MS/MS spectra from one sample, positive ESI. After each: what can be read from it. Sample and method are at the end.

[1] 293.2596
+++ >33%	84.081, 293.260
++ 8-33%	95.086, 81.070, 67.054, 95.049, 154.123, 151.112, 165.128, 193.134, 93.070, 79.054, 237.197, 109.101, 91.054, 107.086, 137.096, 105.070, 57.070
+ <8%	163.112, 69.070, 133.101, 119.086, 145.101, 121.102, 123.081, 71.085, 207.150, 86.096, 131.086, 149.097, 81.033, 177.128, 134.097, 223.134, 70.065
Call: Neutral losses: C4H8 to 237.197. Tentative formulas, best first: C18H33N2O+ (score 0.57, explains 96%). If right, neutral C18H32N2O, [M+H]+. If C18H33N2O+: fragments: 237.197 C14H25N2O+, 207.150 C12H19N2O+, 193.134 C11H17N2O+, 177.128 C12H17O+, 165.128 C11H17O+, 163.112 C11H15O+, 154.123 C9H16NO+, 151.112 C10H15O+, 149.097 C10H13O+, 145.101 C11H13+, 137.096 C9H13O+, 134.097 C9H12N+, 133.101 C10H13+, 131.086 C10H11+, 123.081 C8H11O+, 121.102 C9H13+, 119.086 C9H11+, 109.101 C8H13+, 107.086 C8H11+, 105.070 C8H9+, 95.086 C7H11+, 95.049 C6H7O+, 93.070 C7H9+, 91.054 C7H7+, 86.096 C5H12N+, 84.081 C5H10N+, 81.070 C6H9+, 81.033 C5H5O+, 79.054 C6H7+, 71.085 C5H11+, 70.065 C4H8N+, 69.070 C5H9+, 67.054 C5H7+, 57.070 C4H9+. Retention 8.2 min.

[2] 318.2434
+++ >33%	318.244 [C20H32NO2+ precursor], 204.175 [C14H22N+ (C6H10O2 lost)], 246.150 [C15H20NO2+ (C5H12 lost)]
++ 8-33%	98.060 [C5H8NO+], 212.126, 109.065 [C7H9O+], 137.023, 105.070 [C8H9+], 91.054 [C7H7+], 81.070 [C6H9+], 93.070 [C7H9+], 154.050, 95.085 [C7H11+], 145.101 [C11H13+ (C9H19NO2 lost)], 79.054 [C6H7+], 133.102 [C10H13+ (C10H19NO2 lost)], 131.085 [C10H11+ (C10H21NO2 lost)], 119.086 [C9H11+ (C11H21NO2 lost)], 240.121, 107.085 [C8H11+], 72.081 [C4H10N+], 146.096 [C10H12N+ (C10H20O2 lost)]
+ <8%	67.054 [C5H7+], 109.101 [C8H13+], 188.072, 95.049 [C6H7O+], 69.070 [C5H9+], 118.065 [C8H8N+], 121.064 [C8H9O+ (C12H23NO lost)], 165.127 [C11H17O+ (C9H15NO lost)], 86.060 [C4H8NO+], 70.065 [C4H8N+], 186.127 [C13H16N+ (C7H16O2 lost)], 93.076, 226.808, 161.097 [C11H13O+ (C9H19NO lost)]
Call: Likely formula C20H31NO2 ([M+H]+, ion C20H32NO2+). Confidence 0.85. Retention 8.2 min.
Possible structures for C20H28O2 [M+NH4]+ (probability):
Etynodiol, C#CC1(O)CCC2C3CCC4=CC(O)CCC4C3CCC21C 0.16
something else 0.84

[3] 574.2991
+++ >33%	574.302 [C29H45NNaO9+ precursor], 514.280, 444.238
++ 8-33%	296.109, 398.233 [C24H32NO4+ (C5H13NaO5 lost)], 338.211 [C22H28NO2+], 412.249 [C25H34NO4+ (C4H11NaO5 lost)], 212.111, 199.058 [C7H12NaO5+], 457.112, 180.139 [C11H18NO+], 408.253, 213.114 [C14H15NO+•], 236.087, 206.118 [C12H16NO2+], 98.060 [C5H8NO+], 84.081 [C5H10N+]
+ <8%	305.054 [C14H11NO7+•], 356.130, 181.142, 304.051, 542.275 [C28H41NNaO8+ (CH4O lost)], 486.248, 316.229, 207.121, 107.049 [C7H7O+], 178.123 [C11H16NO+], 470.289, 340.190 [C21H26NO3+], 97.011, 240.106, 315.127, 314.120, 482.255 [C28H36NO6+ (CH9NaO3 lost)], 241.109, 244.084
Call: Ion formula probably C29H45NNaO9+. Confidence 0.57. Retention 8.2 min.

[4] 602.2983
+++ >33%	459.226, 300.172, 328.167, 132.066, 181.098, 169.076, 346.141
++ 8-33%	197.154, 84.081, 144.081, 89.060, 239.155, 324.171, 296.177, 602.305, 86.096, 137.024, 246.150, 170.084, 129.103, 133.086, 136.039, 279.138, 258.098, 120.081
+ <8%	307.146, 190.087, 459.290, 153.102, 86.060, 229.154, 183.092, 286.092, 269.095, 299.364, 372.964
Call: Low-mass fragments fit 153.102 C8H13N2O+, 144.081 C10H10N+, 133.086 C6H13O3+, 132.066 C5H10NO3+, 129.103 C6H13N2O+, 120.081 C8H10N+, 89.060 C4H9O2+, 86.096 C5H12N+, 86.060 C4H8NO+, 84.081 C5H10N+. Retention 8.2 min.

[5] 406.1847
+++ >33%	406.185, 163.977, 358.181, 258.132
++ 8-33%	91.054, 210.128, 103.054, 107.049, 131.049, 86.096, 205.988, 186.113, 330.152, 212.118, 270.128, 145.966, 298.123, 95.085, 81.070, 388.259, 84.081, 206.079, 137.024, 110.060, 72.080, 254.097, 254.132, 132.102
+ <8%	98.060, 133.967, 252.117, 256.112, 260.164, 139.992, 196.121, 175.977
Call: Neutral losses: CH4S to 358.181. Low-mass fragments fit 132.102 C6H14NO2+, 110.060 C6H8NO+, 107.049 C7H7O+, 103.054 C8H7+, 98.060 C5H8NO+, 95.085 C7H11+, 91.054 C7H7+, 86.096 C5H12N+, 84.081 C5H10N+, 81.070 C6H9+, 72.080 C4H10N+. Retention 8.2 min.

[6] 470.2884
+++ >33%	470.287 [C26H41NNaO5+ precursor], 395.256 [C24H36NaO3+ (C2H5NO2 lost)]
++ 8-33%	452.275, 86.060 [C4H8NO+], 140.068 [C5H11NNaO2+], 339.227
+ <8%	238.180 [C14H24NO2+], 70.065 [C4H8N+], 137.023 [C7H5O3+], 169.097, 164.107 [C10H14NO+], 86.096 [C5H12N+], 98.060 [C5H8NO+], 84.081 [C5H10N+], 72.081 [C4H10N+], 95.085 [C7H11+], 145.101 [C11H13+], 253.193, 107.086 [C8H11+], 81.070 [C6H9+], 116.071 [C5H10NO2+], 399.286 [C24H40NaO3+ (C2HNO2 lost)], 101.059 [C5H9O2+], 271.144, 211.147, 377.246 [C24H34NaO2+ (C2H7NO3 lost)], 183.118 [C14H15+], 135.079 [C7H12NaO+], 373.125, 89.060, 120.081 [C8H10N+]
Call: Likely formula C26H41NO5 ([M+Na]+, ion C26H41NNaO5+). This scan alone may not settle the call. Confidence 0.90. Retention 8.2 min.

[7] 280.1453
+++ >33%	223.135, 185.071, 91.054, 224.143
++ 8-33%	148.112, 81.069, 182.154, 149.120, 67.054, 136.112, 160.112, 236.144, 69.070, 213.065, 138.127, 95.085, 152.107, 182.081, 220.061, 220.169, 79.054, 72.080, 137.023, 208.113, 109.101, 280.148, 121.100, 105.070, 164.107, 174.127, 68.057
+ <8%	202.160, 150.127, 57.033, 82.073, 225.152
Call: Low-mass fragments fit 164.107 C10H14NO+, 160.112 C11H14N+, 138.127 C9H16N+, 136.112 C9H14N+, 109.101 C8H13+, 105.070 C8H9+, 95.085 C7H11+, 91.054 C7H7+, 81.069 C6H9+, 79.054 C6H7+, 72.080 C4H10N+, 69.070 C5H9+, 67.054 C5H7+, 57.033 C3H5O+. Tentative formulas, best first: C17H18N3O+ (score 0.30, explains 74%). Retention 8.2 min.

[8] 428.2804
+++ >33%	158.081 [C7H12NO3+], 335.237 [C24H31O+ (C2H7NO3 lost)], 76.039 [C2H6NO2+], 428.279 [C26H38NO4+ precursor]
++ 8-33%	197.132 [C15H17+], 410.269 [C26H36NO3+ (H2O lost)], 227.143 [C16H19O+], 317.227 [C24H29+ (C2H9NO4 lost)], 187.112 [C13H15O+], 353.247 [C24H33O2+ (C2H5NO2 lost)], 211.148 [C16H19+], 241.159 [C17H21O+ (C9H17NO3 lost)]
+ <8%	223.148 [C17H19+], 209.133 [C16H17+], 159.117 [C12H15+], 157.101 [C12H13+], 225.127 [C16H17O+], 253.159 [C18H21O+ (C8H17NO3 lost)], 225.164 [C17H21+], 199.148 [C15H19+], 239.143 [C17H19O+ (C9H19NO3 lost)], 183.117 [C14H15+], 95.085 [C7H11+], 112.076 [C6H10NO+], 281.190 [C20H25O+ (C6H13NO3 lost)], 169.101 [C13H13+], 213.128 [C15H17O+], 109.101 [C8H13+], 293.227 [C22H29+ (C4H9NO4 lost)], 107.085 [C8H11+], 235.148 [C18H19+ (C8H19NO4 lost)], 237.164 [C18H21+ (C8H17NO4 lost)], 85.065 [C5H9O+], 171.117 [C13H15+], 145.101 [C11H13+], 239.179 [C18H23+ (C8H15NO4 lost)]
Call: Tentatively 7-oxo-glycodeoxycholate, CC(CCC(=O)NCC(=O)O)C1CCC2C3C(=O)CC4CC(O)CCC4(C)C3CC(O)C12C or a related isomer (C26H41NO6, [M+H-2H2O]+). Confidence 0.51. Retention 8.2 min.
Possible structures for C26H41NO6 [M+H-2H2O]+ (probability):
7-oxo-glycodeoxycholate, CC(CCC(=O)NCC(=O)O)C1CCC2C3C(=O)CC4CC(O)CCC4(C)C3CC(O)C12C 0.27
something else 0.73

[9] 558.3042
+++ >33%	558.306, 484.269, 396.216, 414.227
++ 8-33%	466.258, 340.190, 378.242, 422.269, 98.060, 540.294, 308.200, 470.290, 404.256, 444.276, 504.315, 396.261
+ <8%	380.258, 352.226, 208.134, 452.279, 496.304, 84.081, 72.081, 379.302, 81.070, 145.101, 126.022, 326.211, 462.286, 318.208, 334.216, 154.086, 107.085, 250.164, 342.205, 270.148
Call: Neutral losses: H2O to 540.294. Low-mass fragments fit 154.086 C8H12NO2+, 145.101 C11H13+, 107.085 C8H11+, 98.060 C5H8NO+, 84.081 C5H10N+, 81.070 C6H9+, 72.081 C4H10N+. Retention 8.2 min.

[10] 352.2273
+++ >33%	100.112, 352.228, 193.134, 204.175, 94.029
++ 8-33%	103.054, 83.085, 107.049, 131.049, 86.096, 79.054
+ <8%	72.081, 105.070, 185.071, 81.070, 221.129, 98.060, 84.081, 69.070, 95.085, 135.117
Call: Low-mass fragments fit 107.049 C7H7O+, 105.070 C8H9+, 103.054 C8H7+, 100.112 C6H14N+, 98.060 C5H8NO+, 94.029 C5H4NO+, 86.096 C5H12N+, 84.081 C5H10N+, 83.085 C6H11+, 81.070 C6H9+, 79.054 C6H7+, 72.081 C4H10N+. Retention 8.2 min.

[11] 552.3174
+++ >33%	84.081 [C5H10N+], 416.231, 98.060 [C5H8NO+], 316.228 [C20H30NO2+], 492.298 [C27H42NO7+ (C2H4O2 lost)]
++ 8-33%	393.291, 288.136 [C17H20O4+•], 154.086 [C8H12NO2+], 262.156 [C16H22O3+•], 72.081 [C4H10N+], 367.197 [C16H31O9+ (C13H15N lost)], 268.156, 367.240, 208.134 [C12H18NO2+], 114.092 [C6H12NO+], 137.024 [C7H5O3+], 129.102, 81.070 [C6H9+], 371.211 [C22H29NO4+•], 99.044 [C5H7O2+], 114.055 [C5H8NO2+], 460.270 [C26H38NO6+ (C3H8O3 lost)], 271.146, 245.127, 128.107 [C7H14NO+], 442.260 [C26H36NO5+ (C3H10O4 lost)], 145.101 [C11H13+], 139.050, 95.085 [C7H11+], 448.308, 110.096 [C7H12N+], 229.155, 464.267, 234.043, 95.049 [C6H7O+]
+ <8%	173.133 [C13H17+]
Call: Likely formula C29H45NO9 ([M+H]+, ion C29H46NO9+). This scan alone may not settle the call. Confidence 0.80. Retention 8.2 min.

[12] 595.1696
+++ >33%	595.169 [C24H36N4NaO6S3+ precursor], 496.100 [C19H27N3NaO5S3+ (C5H9NO lost)]
++ 8-33%	395.053 [C15H20N2NaO3S3+], 223.106, 478.090 [C19H25N3NaO4S3+ (C5H11NO2 lost)], 497.237, 271.142 [C14H20N2NaO2+], 350.079
+ <8%	386.151 [C18H25N3NaO3S+], 450.097, 324.099, 432.158, 354.179 [C18H30N2OS2+•], 249.084, 531.224 [C24H36N4NaO6S+ (S2 lost)], 398.168 [C20H29N3NaS2+ (C4H7NO6S lost)], 303.114, 430.143, 529.209 [C24H34N4NaO6S+ (H2S2 lost)], 417.176, 367.058, 408.157, 299.176, 277.116, 305.131, 414.148, 266.063, 452.111 [C18H27N3NaO3S3+ (C6H9NO3 lost)], 318.107, 331.108, 413.063, 449.147, 251.010, 292.127 [C12H19N3NaO4+], 369.074
Call: Tentatively CC=C1NC(=O)C2CSSSCCC=CC(CC(=O)NC(C(C)C)C(=O)N2)OC(=O)C(C(C)C)NC1=O or a related isomer (C24H36N4O6S3, [M+Na]+). Another ion of the same compound would help confirm this. Confidence 0.63. Retention 8.2 min.

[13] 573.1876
+++ >33%	458.106, 180.138 [C11H18NO+], 212.111 [C11H18NOS+], 306.046 [C11H16NO5S2+], 206.118 [C12H16NO2+], 504.314, 278.051 [C10H16NO4S2+], 375.069 [C14H19N2O6S2+ (C10H18N2S lost)], 107.049 [C7H7O+], 178.123 [C11H16NO+], 240.106 [C12H18NO2S+], 97.011 [C5H5S+], 214.107 [C10H16NO4+], 347.074 [C13H19N2O5S2+]
++ 8-33%	278.114 [C13H16N3O4+], 139.021 [C7H7OS+], 99.026 [C5H7S+], 79.054 [C6H7+], 153.066 [C7H9N2O2+], 379.300, 246.079, 213.114, 242.103, 185.038, 244.083, 238.090 [C12H16NO2S+], 155.118 [C8H15N2O+], 141.037 [C7H9OS+], 126.022 [C2H8NO3S+], 128.053 [C6H10NS+], 319.078 [C12H19N2O4S2+], 207.120, 181.142, 99.006, 305.052, 250.115
Call: Ion formula probably C24H37N4O6S3+. This scan alone may not settle the call. Confidence 0.81. Retention 8.3 min.

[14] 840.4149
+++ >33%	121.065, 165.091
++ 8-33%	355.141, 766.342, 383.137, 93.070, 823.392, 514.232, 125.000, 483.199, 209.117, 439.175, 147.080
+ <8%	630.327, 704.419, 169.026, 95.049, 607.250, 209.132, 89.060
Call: Low-mass fragments fit 121.065 C8H9O+, 93.070 C7H9+. Retention 8.3 min.

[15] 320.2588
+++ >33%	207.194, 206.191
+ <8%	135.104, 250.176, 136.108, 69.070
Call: The ion is C20H34NO2+. Much of the strong signal is not assigned to this ion. Retention 8.3 min.

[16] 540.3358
+++ >33%	152.071 [C8H10NO2+], 504.317, 379.302 [C24H43OS+ (C5H7NO5 lost)], 226.181 [C13H24NO2+], 315.136, 126.022 [C2H8NO3S+], 166.053 [C5H12NO3S+], 271.145, 145.101 [C11H13+], 253.196 [C19H25+]
++ 8-33%	241.196 [C18H25+], 250.112 [C10H20NO4S+], 159.117 [C12H15+], 227.180 [C17H23+], 436.249, 120.081 [C8H10N+], 253.134, 255.212 [C19H27+], 213.165 [C16H21+], 496.271, 84.081 [C5H10N+], 144.081 [C10H10N+], 136.076 [C8H10NO+], 89.060, 171.117 [C13H15+], 199.148 [C15H19+], 109.101 [C8H13+], 281.228, 116.071 [C5H10NO2+], 173.133 [C13H17+], 269.192, 81.070 [C6H9+], 147.117 [C11H15+], 98.060 [C5H8NO+], 105.070 [C8H9+], 440.318 [C25H46NO3S+ (C4H4O3 lost)]
Call: Tentatively CC(CCCC(C)C1CCC2C3C(O)CC4CC(O)CCC4(C)C3CC(O)C12C)C(=O)NCCS(=O)(=O)O or a related isomer (C29H51NO7S, [M+H-H2O]+). Confidence 0.50. Retention 8.3 min.

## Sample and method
Organism or sample type: Burkholderia
Instrument: Orbitrap ID-X
Preparation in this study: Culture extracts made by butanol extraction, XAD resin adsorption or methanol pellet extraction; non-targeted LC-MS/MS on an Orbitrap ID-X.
Run details: extract: butanol; method: Orbitrap ID-X LC-MS/MS; medium: 2S4G
Project: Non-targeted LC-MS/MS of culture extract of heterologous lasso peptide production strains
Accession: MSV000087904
